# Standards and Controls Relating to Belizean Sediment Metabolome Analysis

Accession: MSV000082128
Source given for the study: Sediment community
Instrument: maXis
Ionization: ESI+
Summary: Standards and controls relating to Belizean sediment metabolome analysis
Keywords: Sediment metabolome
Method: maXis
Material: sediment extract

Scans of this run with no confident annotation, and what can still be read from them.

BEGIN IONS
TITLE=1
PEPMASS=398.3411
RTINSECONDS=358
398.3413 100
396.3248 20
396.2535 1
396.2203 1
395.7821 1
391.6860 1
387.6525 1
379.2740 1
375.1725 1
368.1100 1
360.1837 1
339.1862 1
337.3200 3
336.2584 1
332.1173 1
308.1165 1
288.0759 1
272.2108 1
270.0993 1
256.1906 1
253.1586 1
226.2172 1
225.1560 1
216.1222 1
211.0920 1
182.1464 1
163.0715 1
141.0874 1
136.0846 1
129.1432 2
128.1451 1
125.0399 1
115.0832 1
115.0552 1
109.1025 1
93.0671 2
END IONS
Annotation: Best ion formula, uncertain: C27H44NO+.

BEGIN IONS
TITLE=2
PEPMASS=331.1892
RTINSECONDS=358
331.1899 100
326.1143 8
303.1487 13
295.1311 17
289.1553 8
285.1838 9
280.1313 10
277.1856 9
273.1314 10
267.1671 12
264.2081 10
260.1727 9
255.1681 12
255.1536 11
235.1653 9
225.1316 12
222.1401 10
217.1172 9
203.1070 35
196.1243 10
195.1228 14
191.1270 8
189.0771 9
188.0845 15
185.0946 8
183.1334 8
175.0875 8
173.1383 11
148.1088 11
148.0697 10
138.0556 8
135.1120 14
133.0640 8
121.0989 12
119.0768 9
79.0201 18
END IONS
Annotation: C20H27O4+; most likely C20H26O4 as [M+H]+. No structure assigned.

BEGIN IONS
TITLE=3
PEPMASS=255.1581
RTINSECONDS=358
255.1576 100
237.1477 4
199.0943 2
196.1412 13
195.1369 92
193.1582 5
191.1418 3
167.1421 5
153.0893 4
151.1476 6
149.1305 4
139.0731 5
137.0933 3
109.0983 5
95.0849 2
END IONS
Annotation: C14H23O4+; most likely C14H22O4 as [M+H]+. No structure assigned. Estimated probability 0.89.
Annotated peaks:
- 255.1576 precursor
- 237.1477 C14H21O3+ (loss of H2O)
- 195.1369 C12H19O2+ (loss of C2H4O2)
- 193.1582 C13H21O+ (loss of CH2O3)
- 167.1421 C11H19O+ (loss of C3H4O3)
- 151.1476 C11H19+ (loss of C3H4O4)
- 149.1305 C11H17+ (loss of C3H6O4)

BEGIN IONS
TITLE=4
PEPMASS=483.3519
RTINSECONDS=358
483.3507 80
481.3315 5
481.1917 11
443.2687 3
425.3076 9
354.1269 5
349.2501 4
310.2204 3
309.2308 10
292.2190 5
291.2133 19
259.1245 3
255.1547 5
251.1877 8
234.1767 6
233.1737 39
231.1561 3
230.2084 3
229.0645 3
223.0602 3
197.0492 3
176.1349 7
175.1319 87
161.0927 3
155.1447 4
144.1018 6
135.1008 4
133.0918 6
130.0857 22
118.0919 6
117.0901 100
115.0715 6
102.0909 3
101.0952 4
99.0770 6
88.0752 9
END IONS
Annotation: Tentatively PPG (8), CC(O)COC(C)COC(C)COC(C)COC(C)COC(C)COC(C)COC(C)CO or a related isomer (C24H50O9, [M+H]+). This ion alone may not settle the call. Estimated probability 0.54.
Annotated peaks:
- 483.3507 precursor
- 425.3076 C21H45O8+ (loss of C3H6O)
- 291.2133 C15H31O5+ (loss of C9H20O4)
- 233.1737 C12H25O4+
- 175.1319 C9H19O3+
- 135.1008 C6H15O3+
- 117.0901 C6H13O2+

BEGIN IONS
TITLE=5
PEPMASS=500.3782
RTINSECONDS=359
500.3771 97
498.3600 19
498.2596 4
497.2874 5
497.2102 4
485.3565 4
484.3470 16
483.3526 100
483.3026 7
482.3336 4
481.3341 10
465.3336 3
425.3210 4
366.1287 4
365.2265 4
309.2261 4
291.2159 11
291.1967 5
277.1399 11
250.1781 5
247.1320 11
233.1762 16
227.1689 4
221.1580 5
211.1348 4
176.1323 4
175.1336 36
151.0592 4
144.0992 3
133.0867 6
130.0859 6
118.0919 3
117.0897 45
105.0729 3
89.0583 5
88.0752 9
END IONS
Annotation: Ion formula C24H54NO9+; adduct and structure open.

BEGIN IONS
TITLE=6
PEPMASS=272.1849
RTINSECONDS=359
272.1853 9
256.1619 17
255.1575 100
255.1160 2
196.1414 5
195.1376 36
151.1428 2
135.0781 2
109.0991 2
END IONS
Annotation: Best ion formula, uncertain: C14H26NO4+. A better scan would help confirm this. Estimated probability 0.79.
Annotated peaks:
- 272.1853 precursor
- 255.1575 C14H23O4+ (loss of NH3)

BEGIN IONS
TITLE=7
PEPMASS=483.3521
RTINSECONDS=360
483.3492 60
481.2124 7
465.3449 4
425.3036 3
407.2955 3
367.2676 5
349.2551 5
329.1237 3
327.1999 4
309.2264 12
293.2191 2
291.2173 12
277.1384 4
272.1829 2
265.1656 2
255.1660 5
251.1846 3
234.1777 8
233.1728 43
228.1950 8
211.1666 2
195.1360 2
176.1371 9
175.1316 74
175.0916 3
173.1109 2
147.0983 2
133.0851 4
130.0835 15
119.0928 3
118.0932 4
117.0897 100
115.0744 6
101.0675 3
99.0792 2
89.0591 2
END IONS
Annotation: Tentatively PPG (8), CC(O)COC(C)COC(C)COC(C)COC(C)COC(C)COC(C)COC(C)CO (C24H50O9, [M+H]+). Class: Organooxygen compounds. Estimated probability 0.57.
Annotated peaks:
- 483.3492 precursor
- 367.2676 C18H39O7+ (loss of C6H12O2)
- 349.2551 C18H37O6+ (loss of C6H14O3)
- 327.1999 C14H31O8+ (loss of C10H20O)
- 233.1728 C12H25O4+
- 175.1316 C9H19O3+
- 133.0851 C6H13O3+
- 117.0897 C6H13O2+
- 115.0744 C6H11O2+
Possible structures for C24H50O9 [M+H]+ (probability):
- PPG (8), CC(O)COC(C)COC(C)COC(C)COC(C)COC(C)COC(C)COC(C)CO: 0.57
- CC(O)COC(C)COC(C)COC(C)COCC(C)OCC(C)OCC(C)OCC(C)O: 0.06
- OCCCOCCCOCCCOCCCOCCCOCCCOCCCOCCCO: 0.06
- not listed: 0.31

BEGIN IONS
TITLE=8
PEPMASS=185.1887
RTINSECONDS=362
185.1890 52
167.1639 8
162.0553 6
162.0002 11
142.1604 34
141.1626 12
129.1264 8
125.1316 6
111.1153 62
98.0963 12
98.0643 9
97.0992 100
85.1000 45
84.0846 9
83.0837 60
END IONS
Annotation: Low-mass fragments fit 141.1626 C10H21+, 129.1264 C8H17O+, 125.1316 C9H17+, 85.1000 C6H13+.

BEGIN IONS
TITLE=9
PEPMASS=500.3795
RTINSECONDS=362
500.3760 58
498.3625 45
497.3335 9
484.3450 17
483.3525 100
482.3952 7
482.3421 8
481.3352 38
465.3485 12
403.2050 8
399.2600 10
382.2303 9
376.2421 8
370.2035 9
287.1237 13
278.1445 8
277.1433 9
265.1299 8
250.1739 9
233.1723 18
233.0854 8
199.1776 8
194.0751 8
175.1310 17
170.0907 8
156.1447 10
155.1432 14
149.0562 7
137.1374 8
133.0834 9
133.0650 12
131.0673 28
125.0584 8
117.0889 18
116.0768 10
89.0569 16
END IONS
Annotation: Ion formula C24H54NO9+; adduct and structure open. A better scan would help confirm this.

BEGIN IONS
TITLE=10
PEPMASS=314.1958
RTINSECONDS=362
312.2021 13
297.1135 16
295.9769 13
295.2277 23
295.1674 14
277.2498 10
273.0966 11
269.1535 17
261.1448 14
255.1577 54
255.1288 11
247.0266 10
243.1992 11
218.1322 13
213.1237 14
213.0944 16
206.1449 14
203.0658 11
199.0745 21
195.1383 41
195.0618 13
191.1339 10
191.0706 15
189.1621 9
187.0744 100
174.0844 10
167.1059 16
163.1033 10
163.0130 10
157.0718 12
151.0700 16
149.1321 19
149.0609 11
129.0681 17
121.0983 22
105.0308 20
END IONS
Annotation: Best ion formula, uncertain: C16H28NO5+. This spectrum alone may not be enough to confirm it. Much of the strong signal is not assigned to this ion.

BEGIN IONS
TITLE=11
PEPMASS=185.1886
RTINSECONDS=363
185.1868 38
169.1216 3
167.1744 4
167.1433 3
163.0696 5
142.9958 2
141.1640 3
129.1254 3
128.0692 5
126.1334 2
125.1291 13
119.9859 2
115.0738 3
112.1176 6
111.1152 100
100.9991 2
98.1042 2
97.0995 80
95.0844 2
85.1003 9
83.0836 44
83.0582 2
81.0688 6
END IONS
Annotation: Low-mass fragments fit 85.1003 C6H13+.

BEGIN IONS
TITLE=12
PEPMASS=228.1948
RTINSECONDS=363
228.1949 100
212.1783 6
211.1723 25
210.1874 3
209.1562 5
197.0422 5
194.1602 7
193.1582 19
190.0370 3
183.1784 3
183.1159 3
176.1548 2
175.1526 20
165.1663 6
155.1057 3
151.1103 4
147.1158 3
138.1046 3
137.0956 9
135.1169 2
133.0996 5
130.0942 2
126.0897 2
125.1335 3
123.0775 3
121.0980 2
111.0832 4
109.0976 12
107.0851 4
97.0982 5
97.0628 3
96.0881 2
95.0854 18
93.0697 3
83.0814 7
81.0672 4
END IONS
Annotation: Ion formula C13H26NO2+; adduct and structure open.

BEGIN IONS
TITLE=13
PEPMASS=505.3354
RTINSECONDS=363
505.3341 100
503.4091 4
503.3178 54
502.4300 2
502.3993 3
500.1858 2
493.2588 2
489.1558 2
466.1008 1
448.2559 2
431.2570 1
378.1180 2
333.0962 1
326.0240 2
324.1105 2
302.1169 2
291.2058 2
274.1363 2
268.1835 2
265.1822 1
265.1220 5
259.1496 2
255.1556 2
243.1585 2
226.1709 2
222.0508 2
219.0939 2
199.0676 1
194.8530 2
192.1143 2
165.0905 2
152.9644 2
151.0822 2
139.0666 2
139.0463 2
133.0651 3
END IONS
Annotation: Best ion formula, uncertain: C24H50NaO9+. This ion alone may not settle the call.

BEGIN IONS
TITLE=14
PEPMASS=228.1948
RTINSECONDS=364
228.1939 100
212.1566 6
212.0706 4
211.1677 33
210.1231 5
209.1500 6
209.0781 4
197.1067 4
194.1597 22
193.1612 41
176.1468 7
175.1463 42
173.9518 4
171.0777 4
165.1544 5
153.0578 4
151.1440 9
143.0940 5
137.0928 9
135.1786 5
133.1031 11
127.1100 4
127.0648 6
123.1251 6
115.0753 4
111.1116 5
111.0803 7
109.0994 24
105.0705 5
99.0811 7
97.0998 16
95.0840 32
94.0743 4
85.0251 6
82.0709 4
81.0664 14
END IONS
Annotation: Tentatively 1-(heptan-2-ylamino)cyclopentane-1-carboxylic acid, CCCCCC(C)NC1(C(=O)O)CCCC1 (C13H25NO2, [M+H]+).

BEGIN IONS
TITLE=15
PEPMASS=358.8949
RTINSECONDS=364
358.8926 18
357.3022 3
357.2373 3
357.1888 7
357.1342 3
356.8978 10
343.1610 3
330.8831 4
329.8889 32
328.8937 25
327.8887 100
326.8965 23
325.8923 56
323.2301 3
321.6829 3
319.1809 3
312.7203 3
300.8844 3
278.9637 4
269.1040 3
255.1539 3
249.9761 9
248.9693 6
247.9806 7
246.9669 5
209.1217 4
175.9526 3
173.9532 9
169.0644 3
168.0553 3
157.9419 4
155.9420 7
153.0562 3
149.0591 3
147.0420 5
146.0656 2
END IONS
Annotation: Reads as inorganic or metal-containing ion. Estimated probability 0.65.

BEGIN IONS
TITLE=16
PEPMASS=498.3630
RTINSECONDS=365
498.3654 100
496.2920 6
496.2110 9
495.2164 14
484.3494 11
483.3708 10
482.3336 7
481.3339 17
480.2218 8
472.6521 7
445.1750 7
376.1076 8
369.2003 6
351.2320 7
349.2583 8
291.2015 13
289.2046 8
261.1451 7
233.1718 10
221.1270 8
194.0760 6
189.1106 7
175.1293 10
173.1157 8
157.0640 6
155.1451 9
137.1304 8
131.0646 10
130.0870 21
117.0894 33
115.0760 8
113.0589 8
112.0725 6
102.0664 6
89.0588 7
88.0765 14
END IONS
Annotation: Losses from the precursor: NH3 to 481.3339. Low-mass fragments fit 113.0589 C6H9O2+, 89.0588 C4H9O2+. Possible markers: 89.0588 (polyethylene glycol unit).
